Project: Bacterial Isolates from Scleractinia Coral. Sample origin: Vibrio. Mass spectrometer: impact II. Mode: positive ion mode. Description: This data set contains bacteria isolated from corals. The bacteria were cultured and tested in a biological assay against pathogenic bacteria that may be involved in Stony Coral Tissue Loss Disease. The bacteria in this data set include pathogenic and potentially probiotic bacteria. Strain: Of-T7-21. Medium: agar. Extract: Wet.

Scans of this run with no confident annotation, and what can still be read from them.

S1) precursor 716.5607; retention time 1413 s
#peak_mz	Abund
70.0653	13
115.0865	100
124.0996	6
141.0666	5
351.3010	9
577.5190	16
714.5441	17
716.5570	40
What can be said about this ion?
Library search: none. Formula: undetermined. Small ions: 115.0865 C5H11N2O+, 70.0653 C4H8N+.

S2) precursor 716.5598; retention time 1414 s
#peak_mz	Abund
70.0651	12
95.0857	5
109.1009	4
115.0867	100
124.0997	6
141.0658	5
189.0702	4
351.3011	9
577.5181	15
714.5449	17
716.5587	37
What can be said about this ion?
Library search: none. Formula: undetermined. Small ions: 141.0658 C6H9N2O2+, 115.0867 C5H11N2O+, 70.0651 C4H8N+.

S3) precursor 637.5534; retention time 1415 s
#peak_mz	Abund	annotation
70.0649	28	C4H8N+
115.0866	100	C5H11N2O+
133.0977	8	C5H13N2O2+
637.5500	76	C38H73N2O5+ (precursor)
Identity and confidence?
C38H73N2O5+; most likely C38H72N2O5 as [M+H]+. No structure assigned. Class: Carboxylic acids and derivatives. Confidence 0.97.
Candidates for C38H72N2O5 [M+H]+, with the chance of each: CCCCCCCCC=CCCCCCCCC(=O)OC(CCCCCCC)CCCCCCC(=O)NC(CCCN)C(=O)O: 0.12; CCCCCCC=CCCCCCCCC(=O)OC(CCCCCCCC)CCCCCCCC(=O)NC(CCCN)C(=O)O: 0.04; CCCCCCCCC=CCCCCCCCC(=O)OC(CCCCCCCCCCCC)CC(=O)NC(CCCN)C(=O)O (in silico): 0.04; CCCCCCCCC=CCCCCCCCCCC(=O)OC(CCCCCC)CCCCCC(=O)NC(CCCN)C(=O)O: 0.03; none of these: 0.77

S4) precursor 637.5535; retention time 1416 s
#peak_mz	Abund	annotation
70.0648	27	C4H8N+
115.0865	100	C5H11N2O+
133.0976	8	C5H13N2O2+
637.5501	54	C38H73N2O5+ (precursor)
What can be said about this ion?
C38H73N2O5+; most likely C38H72N2O5 as [M+H]+. No structure assigned. Class: Carboxylic acids and derivatives. Confidence 0.97.
Candidates for C38H72N2O5 [M+H]+, with the chance of each: CCCCCCCCC=CCCCCCCCC(=O)OC(CCCCCCC)CCCCCCC(=O)NC(CCCN)C(=O)O: 0.12; CCCCCCC=CCCCCCCCC(=O)OC(CCCCCCCC)CCCCCCCC(=O)NC(CCCN)C(=O)O: 0.04; CCCCCCCCC=CCCCCCCCC(=O)OC(CCCCCCCCCCCC)CC(=O)NC(CCCN)C(=O)O (in silico): 0.04; CCCCCCCCC=CCCCCCCCCCC(=O)OC(CCCCCC)CCCCCC(=O)NC(CCCN)C(=O)O: 0.03; none of these: 0.77

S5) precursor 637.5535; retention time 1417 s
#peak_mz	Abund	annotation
70.0649	30	C4H8N+
95.0856	4	C7H11+
115.0865	100	C5H11N2O+
133.0972	7	C5H13N2O2+
637.5497	58	C38H73N2O5+ (precursor)
What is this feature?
C38H73N2O5+; most likely C38H72N2O5 as [M+H]+. No structure assigned. Class: Carboxylic acids and derivatives. Confidence 0.97.
Candidates for C38H72N2O5 [M+H]+, with the chance of each: CCCCCCCCC=CCCCCCCCC(=O)OC(CCCCCCC)CCCCCCC(=O)NC(CCCN)C(=O)O: 0.12; CCCCCCC=CCCCCCCCC(=O)OC(CCCCCCCC)CCCCCCCC(=O)NC(CCCN)C(=O)O: 0.04; CCCCCCCCC=CCCCCCCCC(=O)OC(CCCCCCCCCCCC)CC(=O)NC(CCCN)C(=O)O (in silico): 0.04; CCCCCCCCC=CCCCCCCCCCC(=O)OC(CCCCCC)CCCCCC(=O)NC(CCCN)C(=O)O: 0.03; none of these: 0.77

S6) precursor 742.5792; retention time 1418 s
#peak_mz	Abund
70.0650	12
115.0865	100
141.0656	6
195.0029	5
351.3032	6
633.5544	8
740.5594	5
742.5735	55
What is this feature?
Tentative composition C44H81KNO5+. Another ion of the same compound would help confirm this. Some main peaks are unassigned, so the spectrum may be mixed.

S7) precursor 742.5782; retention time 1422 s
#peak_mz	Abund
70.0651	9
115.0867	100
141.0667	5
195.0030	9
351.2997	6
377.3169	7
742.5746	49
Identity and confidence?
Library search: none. Formula: undetermined. Small ions: 115.0867 C5H11N2O+, 70.0651 C4H8N+.

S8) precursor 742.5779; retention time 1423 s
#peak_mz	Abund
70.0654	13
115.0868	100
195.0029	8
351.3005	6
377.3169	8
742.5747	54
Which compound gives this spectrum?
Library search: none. Formula: undetermined. Small ions: 115.0868 C5H11N2O+, 70.0654 C4H8N+.

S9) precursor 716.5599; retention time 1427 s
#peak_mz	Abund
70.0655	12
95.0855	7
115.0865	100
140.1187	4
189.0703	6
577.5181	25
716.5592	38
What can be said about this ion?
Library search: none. Ranked ion formulas (unconfirmed): C42H74N3O6+, score 0.13. Small ions: 115.0865 C5H11N2O+, 95.0855 C7H11+, 70.0655 C4H8N+.

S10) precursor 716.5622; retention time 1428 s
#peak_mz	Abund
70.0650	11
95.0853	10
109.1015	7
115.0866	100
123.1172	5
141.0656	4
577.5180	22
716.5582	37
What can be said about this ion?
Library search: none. Formula: undetermined. Small ions: 115.0866 C5H11N2O+, 109.1015 C8H13+, 95.0853 C7H11+, 70.0650 C4H8N+.

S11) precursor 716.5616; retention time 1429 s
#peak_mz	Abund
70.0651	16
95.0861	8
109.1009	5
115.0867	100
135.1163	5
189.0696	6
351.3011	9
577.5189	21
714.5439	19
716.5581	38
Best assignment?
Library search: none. Formula: undetermined. Small ions: 115.0867 C5H11N2O+, 109.1009 C8H13+, 95.0861 C7H11+, 70.0651 C4H8N+.

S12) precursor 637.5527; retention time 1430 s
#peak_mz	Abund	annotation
70.0649	33	C4H8N+
115.0866	100	C5H11N2O+
133.0975	7	C5H13N2O2+
637.5508	50	C38H73N2O5+ (precursor)
What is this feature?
C38H73N2O5+; most likely C38H72N2O5 as [M+H]+. No structure assigned. Class: Carboxylic acids and derivatives. Confidence 0.97.
Candidates for C38H72N2O5 [M+H]+, with the chance of each: CCCCCCCCC=CCCCCCCCC(=O)OC(CCCCCCC)CCCCCCC(=O)NC(CCCN)C(=O)O: 0.12; CCCCCCC=CCCCCCCCC(=O)OC(CCCCCCCC)CCCCCCCC(=O)NC(CCCN)C(=O)O: 0.04; CCCCCCCCC=CCCCCCCCC(=O)OC(CCCCCCCCCCCC)CC(=O)NC(CCCN)C(=O)O (in silico): 0.04; CCCCCCCCC=CCCCCCCCCCC(=O)OC(CCCCCC)CCCCCC(=O)NC(CCCN)C(=O)O: 0.03; none of these: 0.77

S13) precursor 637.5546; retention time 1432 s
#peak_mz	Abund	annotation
70.0648	29	C4H8N+
115.0866	100	C5H11N2O+
133.0978	7	C5H13N2O2+
637.5499	52	C38H73N2O5+ (precursor)
Annotation?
C38H73N2O5+; most likely C38H72N2O5 as [M+H]+. No structure assigned. Class: Carboxylic acids and derivatives. Confidence 0.97.
Candidates for C38H72N2O5 [M+H]+, with the chance of each: CCCCCCCCC=CCCCCCCCC(=O)OC(CCCCCCC)CCCCCCC(=O)NC(CCCN)C(=O)O: 0.12; CCCCCCC=CCCCCCCCC(=O)OC(CCCCCCCC)CCCCCCCC(=O)NC(CCCN)C(=O)O: 0.04; CCCCCCCCC=CCCCCCCCC(=O)OC(CCCCCCCCCCCC)CC(=O)NC(CCCN)C(=O)O (in silico): 0.04; CCCCCCCCC=CCCCCCCCCCC(=O)OC(CCCCCC)CCCCCC(=O)NC(CCCN)C(=O)O: 0.03; none of these: 0.77

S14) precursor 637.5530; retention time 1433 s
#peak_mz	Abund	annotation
70.0650	27	C4H8N+
115.0865	100	C5H11N2O+
133.0971	7	C5H13N2O2+
637.5503	46	C38H73N2O5+ (precursor)
What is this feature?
C38H73N2O5+; most likely C38H72N2O5 as [M+H]+. No structure assigned. Class: Carboxylic acids and derivatives. Confidence 0.97.
Candidates for C38H72N2O5 [M+H]+, with the chance of each: CCCCCCCCC=CCCCCCCCC(=O)OC(CCCCCCC)CCCCCCC(=O)NC(CCCN)C(=O)O: 0.12; CCCCCCC=CCCCCCCCC(=O)OC(CCCCCCCC)CCCCCCCC(=O)NC(CCCN)C(=O)O: 0.04; CCCCCCCCC=CCCCCCCCC(=O)OC(CCCCCCCCCCCC)CC(=O)NC(CCCN)C(=O)O (in silico): 0.04; CCCCCCCCC=CCCCCCCCCCC(=O)OC(CCCCCC)CCCCCC(=O)NC(CCCN)C(=O)O: 0.03; none of these: 0.77

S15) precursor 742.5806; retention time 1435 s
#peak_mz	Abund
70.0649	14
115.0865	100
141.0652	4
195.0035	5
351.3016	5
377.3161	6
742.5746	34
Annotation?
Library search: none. Formula: undetermined. Small ions: 115.0865 C5H11N2O+, 70.0649 C4H8N+.

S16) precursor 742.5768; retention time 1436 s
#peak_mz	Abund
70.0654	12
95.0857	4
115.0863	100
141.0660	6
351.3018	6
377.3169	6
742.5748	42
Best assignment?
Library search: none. Formula: undetermined. Small ions: 141.0660 C6H9N2O2+, 115.0863 C5H11N2O+, 70.0654 C4H8N+.

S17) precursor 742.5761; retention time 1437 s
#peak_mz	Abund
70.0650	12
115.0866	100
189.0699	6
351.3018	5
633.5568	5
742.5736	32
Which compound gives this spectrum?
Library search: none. Ranked ion formulas (unconfirmed): C44H76N3O6+, score 0.08. Small ions: 115.0866 C5H11N2O+, 70.0650 C4H8N+.
